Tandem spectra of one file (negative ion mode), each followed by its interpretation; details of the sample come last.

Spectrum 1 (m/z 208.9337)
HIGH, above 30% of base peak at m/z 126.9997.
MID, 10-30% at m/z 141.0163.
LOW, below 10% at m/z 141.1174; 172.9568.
Probably not a sample metabolite as such: magnesium adduct ion, MgC3H2O7Cl-. Confidence 0.50. Observed at 7.5 min. CE 30.

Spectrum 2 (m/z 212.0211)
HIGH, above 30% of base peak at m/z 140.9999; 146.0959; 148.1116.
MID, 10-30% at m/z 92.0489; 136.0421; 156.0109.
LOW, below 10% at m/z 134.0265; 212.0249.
No annotation. The spectrum may be mixed. Observed at 7.5 min. CE 30.

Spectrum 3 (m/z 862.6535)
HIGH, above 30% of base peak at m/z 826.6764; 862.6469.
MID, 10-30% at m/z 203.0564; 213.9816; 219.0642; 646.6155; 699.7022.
Precursor loses HCl to 826.6764. Tentative composition C48H93ClNO9-. This scan alone may not settle the call. Observed at 7.5 min. CE 30.

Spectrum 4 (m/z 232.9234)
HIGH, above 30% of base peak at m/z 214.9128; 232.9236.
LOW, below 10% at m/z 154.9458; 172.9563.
Likely inorganic or metal-containing ion. Confidence 0.80. Observed at 7.5 min. CE 30.

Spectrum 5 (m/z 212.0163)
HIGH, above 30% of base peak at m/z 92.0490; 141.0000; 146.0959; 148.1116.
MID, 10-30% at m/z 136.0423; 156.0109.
No annotation. The spectrum may be mixed. Observed at 7.5 min. CE 30.

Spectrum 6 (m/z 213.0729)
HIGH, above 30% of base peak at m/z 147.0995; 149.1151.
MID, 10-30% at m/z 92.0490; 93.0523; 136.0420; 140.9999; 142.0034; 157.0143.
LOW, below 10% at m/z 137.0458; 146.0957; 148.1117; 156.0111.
No confident match or formula. The spectrum may be mixed. Observed at 7.5 min. CE 30.

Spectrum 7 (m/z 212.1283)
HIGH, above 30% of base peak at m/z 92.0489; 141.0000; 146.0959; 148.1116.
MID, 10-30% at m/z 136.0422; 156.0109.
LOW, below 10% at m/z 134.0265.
Precursor loses CH2O2 + H2O to 148.1116. The spectrum may be mixed. Observed at 7.6 min. CE 30.

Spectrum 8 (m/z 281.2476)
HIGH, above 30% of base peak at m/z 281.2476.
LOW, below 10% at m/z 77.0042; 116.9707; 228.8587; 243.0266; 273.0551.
Composition C18H33O2-; not identified further. Observed at 7.6 min. CE 30.

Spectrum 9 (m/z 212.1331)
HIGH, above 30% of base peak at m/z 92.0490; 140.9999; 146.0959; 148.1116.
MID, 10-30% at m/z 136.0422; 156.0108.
No confident match or formula. The spectrum may be mixed. Observed at 7.6 min. CE 30.

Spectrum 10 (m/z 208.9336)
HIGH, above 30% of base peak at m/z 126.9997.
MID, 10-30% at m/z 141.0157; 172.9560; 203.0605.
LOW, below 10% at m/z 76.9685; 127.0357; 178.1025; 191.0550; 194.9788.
Probably not a sample metabolite as such: magnesium adduct ion, MgC3H2O7Cl-. Confidence 0.50. Observed at 7.6 min. CE 30.

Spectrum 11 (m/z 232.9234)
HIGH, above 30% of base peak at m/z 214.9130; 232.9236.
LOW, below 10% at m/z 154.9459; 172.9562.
Likely inorganic or metal-containing ion. Confidence 0.80. Observed at 7.6 min. CE 30.

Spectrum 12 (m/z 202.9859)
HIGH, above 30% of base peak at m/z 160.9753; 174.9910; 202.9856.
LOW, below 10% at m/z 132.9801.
Precursor loses CO to 174.9910, C2H2O to 160.9753. Candidate ion formulas, none certain: C6H4ClN2O4- 0.25. Observed at 7.6 min. CE 30.

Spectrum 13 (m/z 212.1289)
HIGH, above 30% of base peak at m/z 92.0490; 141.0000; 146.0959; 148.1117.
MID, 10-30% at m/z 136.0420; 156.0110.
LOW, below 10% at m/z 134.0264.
Precursor loses CH2O2 + H2O to 148.1117. The spectrum may be mixed. Observed at 7.6 min. CE 30.

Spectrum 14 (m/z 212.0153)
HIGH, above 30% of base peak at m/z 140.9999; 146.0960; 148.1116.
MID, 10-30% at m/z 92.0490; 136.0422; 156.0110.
No annotation. The spectrum may be mixed. Observed at 7.6 min. CE 30.

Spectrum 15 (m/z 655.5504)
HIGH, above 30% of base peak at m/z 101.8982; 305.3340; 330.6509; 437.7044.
Likely inorganic or metal-containing ion. Confidence 0.65. Observed at 7.6 min. CE 30.

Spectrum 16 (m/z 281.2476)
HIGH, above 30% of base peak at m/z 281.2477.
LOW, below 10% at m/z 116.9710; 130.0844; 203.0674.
Composition C18H33O2-; not identified further. Observed at 7.6 min. CE 30.

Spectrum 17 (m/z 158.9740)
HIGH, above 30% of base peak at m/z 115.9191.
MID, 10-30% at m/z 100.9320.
Likely inorganic or metal-containing ion. Confidence 0.80. Observed at 7.6 min. CE 30.

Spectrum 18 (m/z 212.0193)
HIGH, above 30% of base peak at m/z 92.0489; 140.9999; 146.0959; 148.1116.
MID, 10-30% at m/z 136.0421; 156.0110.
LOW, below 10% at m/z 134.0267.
Unknown. The spectrum may be mixed. Observed at 7.6 min. CE 30.

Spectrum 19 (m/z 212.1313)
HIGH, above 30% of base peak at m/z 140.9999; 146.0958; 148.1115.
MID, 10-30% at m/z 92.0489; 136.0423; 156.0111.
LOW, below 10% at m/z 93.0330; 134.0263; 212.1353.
Not annotated. The spectrum may be mixed. Observed at 7.6 min. CE 30.

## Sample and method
Species: Homo sapiens
Instrument: Thermo Q Exactive Plus Orbitrap
Preparation in this study: 20 uL jejunum supernatant, biphasic liquid-liquid extraction; HILIC and CSH LC-MS/MS in positive and negative modes on Q Exactive Plus; MS-DIAL processing.
Study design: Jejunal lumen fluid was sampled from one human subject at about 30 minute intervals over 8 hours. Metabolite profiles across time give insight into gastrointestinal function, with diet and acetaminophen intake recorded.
Time: time point 11
Material: jejunum lumen supernatant
Method: CSH, negative mode
This injection: factor: Time point 11
Title: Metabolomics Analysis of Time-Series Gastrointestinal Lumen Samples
